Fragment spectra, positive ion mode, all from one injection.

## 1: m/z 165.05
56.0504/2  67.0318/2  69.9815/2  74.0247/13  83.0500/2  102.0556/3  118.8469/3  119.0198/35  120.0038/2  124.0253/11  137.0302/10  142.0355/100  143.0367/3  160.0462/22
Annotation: Probably not a sample metabolite as such: magnesium adduct ion, MgC6H9N2O2+. This scan alone may not settle the call. Estimated probability 0.91. tR 12.1 min.

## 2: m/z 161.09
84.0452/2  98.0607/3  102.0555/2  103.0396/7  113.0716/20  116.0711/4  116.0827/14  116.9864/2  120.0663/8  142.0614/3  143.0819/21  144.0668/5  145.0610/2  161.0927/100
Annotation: No annotation. tR 12.2 min.

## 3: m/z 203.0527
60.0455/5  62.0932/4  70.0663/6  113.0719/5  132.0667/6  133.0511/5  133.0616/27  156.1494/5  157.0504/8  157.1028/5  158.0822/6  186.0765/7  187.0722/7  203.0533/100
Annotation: No confident match or formula. tR 13.0 min.

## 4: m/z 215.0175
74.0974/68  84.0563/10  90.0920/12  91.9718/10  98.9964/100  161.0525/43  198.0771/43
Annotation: Unassigned. tR 13.4 min.

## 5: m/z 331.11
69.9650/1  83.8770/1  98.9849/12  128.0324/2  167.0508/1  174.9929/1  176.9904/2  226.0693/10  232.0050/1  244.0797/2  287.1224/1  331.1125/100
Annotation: Unknown. tR 13.7 min.

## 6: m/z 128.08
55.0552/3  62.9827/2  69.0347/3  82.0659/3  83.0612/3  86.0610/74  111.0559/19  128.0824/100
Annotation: Unknown. tR 14.3 min.

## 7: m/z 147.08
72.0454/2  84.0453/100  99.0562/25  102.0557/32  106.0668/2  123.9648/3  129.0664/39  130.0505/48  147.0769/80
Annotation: No confident match or formula. tR 14.8 min.

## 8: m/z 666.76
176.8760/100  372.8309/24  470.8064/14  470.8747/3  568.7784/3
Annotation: Reads as inorganic or metal-containing ion. Estimated probability 0.80. tR 15.0 min.

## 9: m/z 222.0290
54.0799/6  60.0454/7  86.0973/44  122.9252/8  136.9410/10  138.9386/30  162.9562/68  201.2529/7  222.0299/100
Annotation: Fragments with one fitting formula: 60.0454 C2H6NO+. tR 15.7 min.

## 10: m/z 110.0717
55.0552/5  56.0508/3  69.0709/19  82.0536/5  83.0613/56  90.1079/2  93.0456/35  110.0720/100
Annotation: Fragments with one fitting formula: 93.0456 C5H5N2+, 83.0613 C4H7N2+, 69.0709 C5H9+, 55.0552 C4H7+. tR 16.0 min.

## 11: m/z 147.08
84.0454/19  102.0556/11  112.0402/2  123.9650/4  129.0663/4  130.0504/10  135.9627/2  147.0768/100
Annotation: Not annotated. tR 16.2 min.

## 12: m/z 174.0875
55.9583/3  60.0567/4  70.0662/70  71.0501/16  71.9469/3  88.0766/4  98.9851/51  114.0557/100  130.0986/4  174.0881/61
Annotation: Fragments with one fitting formula: 114.0557 C5H8NO2+, 71.0501 C4H7O+, 70.0662 C4H8N+. tR 16.3 min.

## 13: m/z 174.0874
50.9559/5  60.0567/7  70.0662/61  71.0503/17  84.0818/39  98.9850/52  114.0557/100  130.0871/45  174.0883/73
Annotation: Fragments with one fitting formula: 130.0871 C6H12NO2+, 114.0557 C5H8NO2+, 71.0503 C4H7O+, 70.0662 C4H8N+. tR 18.1 min.

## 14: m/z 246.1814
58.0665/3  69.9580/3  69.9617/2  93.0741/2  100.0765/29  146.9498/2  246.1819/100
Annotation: Fragments with one fitting formula: 100.0765 C5H10NO+. tR 18.5 min.

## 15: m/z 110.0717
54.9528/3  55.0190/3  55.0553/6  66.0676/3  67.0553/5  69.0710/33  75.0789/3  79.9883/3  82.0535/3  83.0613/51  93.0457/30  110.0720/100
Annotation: Fragments with one fitting formula: 83.0613 C4H7N2+, 67.0553 C5H7+, 55.0553 C4H7+. tR 18.7 min.

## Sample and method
Organism: Flavobacterium_sp
Acquired on: Q Exactive
Preparation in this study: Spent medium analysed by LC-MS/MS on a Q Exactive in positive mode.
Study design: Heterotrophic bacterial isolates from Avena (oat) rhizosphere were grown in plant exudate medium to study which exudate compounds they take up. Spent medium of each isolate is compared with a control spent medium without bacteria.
Material: spent medium
Method: Q Exactive, positive mode, LC-MS/MS
Strain: URHB0058
Treatment: bacterial isolate incubation in plant exudates
Project: Avena isolates exudates uptake
